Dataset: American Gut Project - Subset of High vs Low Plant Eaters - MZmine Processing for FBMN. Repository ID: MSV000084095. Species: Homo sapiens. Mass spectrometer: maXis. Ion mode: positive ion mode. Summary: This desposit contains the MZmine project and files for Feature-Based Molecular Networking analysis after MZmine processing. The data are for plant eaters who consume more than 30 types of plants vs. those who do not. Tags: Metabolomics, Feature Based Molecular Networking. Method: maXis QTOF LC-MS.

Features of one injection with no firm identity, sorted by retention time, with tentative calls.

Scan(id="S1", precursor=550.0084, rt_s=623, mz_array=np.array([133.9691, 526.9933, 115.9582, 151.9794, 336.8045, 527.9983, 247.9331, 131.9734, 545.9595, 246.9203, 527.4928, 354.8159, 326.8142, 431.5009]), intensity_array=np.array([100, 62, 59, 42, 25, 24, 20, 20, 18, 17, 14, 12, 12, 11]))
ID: Reads as inorganic or metal-containing ion.

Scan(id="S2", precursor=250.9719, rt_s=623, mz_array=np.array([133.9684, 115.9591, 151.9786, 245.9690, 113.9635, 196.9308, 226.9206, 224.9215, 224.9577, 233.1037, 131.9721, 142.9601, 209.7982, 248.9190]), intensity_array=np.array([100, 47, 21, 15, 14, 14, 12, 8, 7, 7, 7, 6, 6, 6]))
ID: Reads as inorganic or metal-containing ion.

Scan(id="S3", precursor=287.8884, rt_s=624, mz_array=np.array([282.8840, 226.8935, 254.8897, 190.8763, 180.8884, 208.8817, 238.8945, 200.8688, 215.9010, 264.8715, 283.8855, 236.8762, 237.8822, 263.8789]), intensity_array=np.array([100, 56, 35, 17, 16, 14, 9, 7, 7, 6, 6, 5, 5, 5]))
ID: Reads as inorganic or metal-containing ion.

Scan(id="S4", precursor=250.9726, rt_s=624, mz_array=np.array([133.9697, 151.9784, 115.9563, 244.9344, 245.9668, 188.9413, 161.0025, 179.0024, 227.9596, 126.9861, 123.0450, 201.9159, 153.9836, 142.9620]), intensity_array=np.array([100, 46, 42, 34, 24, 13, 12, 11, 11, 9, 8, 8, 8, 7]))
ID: Reads as inorganic or metal-containing ion.

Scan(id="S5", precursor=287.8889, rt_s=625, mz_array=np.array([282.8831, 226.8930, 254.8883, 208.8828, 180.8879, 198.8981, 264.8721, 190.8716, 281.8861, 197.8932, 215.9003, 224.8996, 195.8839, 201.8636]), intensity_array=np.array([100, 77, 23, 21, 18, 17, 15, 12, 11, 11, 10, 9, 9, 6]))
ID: Reads as inorganic or metal-containing ion.

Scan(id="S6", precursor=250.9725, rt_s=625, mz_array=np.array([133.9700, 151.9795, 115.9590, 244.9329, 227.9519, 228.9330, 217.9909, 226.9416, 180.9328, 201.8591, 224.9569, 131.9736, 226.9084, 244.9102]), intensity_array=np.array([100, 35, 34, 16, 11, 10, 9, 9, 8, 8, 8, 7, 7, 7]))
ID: Reads as inorganic or metal-containing ion.

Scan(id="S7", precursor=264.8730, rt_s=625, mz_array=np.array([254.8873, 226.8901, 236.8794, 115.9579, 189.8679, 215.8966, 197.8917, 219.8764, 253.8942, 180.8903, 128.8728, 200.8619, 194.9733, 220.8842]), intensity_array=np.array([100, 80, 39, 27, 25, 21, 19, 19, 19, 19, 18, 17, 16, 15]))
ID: Reads as inorganic or metal-containing ion.

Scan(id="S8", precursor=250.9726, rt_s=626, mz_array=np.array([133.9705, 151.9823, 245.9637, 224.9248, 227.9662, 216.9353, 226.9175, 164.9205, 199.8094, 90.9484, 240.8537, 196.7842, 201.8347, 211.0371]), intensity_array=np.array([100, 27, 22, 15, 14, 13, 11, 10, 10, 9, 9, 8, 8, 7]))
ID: Reads as inorganic or metal-containing ion.

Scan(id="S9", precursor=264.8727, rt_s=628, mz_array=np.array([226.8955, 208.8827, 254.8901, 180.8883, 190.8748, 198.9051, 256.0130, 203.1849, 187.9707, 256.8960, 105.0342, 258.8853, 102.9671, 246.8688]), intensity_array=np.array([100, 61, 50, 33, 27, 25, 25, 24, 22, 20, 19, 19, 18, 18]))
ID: Reads as inorganic or metal-containing ion.

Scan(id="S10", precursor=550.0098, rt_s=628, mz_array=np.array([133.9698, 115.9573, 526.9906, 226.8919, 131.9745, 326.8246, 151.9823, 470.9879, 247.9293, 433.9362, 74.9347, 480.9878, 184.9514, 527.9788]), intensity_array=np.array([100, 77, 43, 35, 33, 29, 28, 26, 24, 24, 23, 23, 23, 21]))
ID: Reads as inorganic or metal-containing ion.

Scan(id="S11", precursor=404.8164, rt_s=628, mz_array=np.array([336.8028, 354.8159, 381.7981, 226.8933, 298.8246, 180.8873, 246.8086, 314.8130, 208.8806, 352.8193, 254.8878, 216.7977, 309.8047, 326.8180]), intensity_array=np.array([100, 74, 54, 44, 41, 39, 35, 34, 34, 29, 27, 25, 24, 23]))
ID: Reads as inorganic or metal-containing ion.

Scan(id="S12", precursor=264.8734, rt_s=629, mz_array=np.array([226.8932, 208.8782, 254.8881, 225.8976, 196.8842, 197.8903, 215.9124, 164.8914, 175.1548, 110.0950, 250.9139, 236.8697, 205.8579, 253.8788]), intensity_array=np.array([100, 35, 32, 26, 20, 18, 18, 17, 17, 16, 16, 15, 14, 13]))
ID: Reads as inorganic or metal-containing ion.

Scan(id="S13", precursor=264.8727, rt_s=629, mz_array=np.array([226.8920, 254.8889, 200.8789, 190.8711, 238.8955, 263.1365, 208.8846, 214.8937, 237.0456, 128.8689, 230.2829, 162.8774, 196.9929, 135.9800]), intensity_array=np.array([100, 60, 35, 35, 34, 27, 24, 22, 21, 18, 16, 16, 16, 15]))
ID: Reads as inorganic or metal-containing ion.

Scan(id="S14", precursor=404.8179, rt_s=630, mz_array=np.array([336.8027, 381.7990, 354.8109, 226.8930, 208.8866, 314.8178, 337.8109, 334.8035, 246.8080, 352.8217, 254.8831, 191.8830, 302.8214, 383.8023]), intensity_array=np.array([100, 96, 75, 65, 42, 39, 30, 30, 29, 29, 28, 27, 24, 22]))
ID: Reads as inorganic or metal-containing ion.

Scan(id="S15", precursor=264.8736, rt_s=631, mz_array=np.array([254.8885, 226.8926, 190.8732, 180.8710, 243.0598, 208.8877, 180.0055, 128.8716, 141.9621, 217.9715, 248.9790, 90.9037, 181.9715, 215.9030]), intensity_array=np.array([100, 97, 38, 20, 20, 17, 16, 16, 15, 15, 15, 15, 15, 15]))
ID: Reads as inorganic or metal-containing ion.

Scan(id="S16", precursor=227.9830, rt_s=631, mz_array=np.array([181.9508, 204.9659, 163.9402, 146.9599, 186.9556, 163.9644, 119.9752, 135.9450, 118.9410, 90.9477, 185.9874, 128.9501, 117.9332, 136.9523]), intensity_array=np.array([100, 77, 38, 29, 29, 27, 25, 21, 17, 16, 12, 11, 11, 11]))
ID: Reads as inorganic or metal-containing ion.

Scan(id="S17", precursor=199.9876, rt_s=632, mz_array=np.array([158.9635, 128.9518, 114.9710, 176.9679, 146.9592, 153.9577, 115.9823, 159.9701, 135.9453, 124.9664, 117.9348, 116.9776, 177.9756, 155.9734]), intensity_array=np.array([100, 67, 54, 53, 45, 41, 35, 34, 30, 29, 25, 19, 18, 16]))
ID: Reads as inorganic or metal-containing ion.

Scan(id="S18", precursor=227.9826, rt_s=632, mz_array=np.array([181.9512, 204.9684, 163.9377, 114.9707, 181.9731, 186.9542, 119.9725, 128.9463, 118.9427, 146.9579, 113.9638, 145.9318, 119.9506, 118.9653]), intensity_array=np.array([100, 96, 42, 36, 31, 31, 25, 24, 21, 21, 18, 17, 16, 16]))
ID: Reads as inorganic or metal-containing ion.

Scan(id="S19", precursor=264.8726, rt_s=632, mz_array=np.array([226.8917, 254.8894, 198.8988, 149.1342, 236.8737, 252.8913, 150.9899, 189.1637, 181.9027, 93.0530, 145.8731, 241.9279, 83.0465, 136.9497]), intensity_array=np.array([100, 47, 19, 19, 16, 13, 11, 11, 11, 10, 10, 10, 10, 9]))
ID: Reads as inorganic or metal-containing ion.

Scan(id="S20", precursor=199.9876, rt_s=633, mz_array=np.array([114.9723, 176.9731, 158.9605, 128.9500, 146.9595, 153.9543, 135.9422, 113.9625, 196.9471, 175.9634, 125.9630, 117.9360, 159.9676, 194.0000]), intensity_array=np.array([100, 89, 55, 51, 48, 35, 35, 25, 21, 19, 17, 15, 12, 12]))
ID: Reads as inorganic or metal-containing ion.

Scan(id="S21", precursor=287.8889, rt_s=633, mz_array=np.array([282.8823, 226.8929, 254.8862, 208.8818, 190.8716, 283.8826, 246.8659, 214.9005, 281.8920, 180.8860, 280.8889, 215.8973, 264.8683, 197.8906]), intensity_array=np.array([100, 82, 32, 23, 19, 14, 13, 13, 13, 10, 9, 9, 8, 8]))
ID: Reads as inorganic or metal-containing ion.

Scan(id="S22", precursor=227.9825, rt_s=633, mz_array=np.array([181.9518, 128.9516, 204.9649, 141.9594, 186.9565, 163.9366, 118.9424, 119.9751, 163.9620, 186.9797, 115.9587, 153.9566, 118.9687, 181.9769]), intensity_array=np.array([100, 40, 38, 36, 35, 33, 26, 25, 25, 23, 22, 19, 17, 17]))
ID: Reads as inorganic or metal-containing ion.

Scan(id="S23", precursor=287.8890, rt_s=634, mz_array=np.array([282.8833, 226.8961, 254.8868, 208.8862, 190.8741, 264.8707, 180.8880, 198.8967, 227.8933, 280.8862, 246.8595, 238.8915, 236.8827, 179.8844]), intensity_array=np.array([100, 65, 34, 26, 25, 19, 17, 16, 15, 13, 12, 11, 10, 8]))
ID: Reads as inorganic or metal-containing ion.

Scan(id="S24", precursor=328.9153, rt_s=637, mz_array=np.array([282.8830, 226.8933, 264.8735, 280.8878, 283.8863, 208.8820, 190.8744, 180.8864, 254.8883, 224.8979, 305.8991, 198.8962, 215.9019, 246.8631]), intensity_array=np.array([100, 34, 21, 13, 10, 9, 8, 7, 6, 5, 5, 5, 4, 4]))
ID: Reads as inorganic or metal-containing ion.

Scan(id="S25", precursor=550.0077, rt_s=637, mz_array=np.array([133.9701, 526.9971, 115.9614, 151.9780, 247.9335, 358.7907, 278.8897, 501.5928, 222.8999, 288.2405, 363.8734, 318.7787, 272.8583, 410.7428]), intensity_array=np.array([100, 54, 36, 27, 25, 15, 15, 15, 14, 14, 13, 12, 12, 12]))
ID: Reads as inorganic or metal-containing ion.

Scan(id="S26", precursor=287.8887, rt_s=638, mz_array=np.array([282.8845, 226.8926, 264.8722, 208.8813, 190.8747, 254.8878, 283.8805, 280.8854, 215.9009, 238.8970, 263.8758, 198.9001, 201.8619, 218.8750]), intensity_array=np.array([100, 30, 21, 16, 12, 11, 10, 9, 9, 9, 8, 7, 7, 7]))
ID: Reads as inorganic or metal-containing ion.

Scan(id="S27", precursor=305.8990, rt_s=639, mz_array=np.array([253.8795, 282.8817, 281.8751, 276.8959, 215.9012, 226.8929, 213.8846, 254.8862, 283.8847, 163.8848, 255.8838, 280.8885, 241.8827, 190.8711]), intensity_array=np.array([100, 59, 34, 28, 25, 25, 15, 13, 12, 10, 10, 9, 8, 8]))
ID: Reads as inorganic or metal-containing ion.

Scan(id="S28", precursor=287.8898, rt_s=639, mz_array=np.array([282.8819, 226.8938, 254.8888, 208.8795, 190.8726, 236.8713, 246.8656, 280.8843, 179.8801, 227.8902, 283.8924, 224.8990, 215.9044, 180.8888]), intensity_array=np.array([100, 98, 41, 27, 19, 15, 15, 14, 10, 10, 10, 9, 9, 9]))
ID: Reads as inorganic or metal-containing ion.

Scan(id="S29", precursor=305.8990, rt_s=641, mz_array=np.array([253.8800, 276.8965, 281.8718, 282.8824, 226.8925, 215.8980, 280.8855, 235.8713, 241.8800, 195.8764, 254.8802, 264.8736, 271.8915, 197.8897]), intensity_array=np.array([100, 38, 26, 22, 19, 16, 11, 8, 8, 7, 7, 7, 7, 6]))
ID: Reads as inorganic or metal-containing ion.
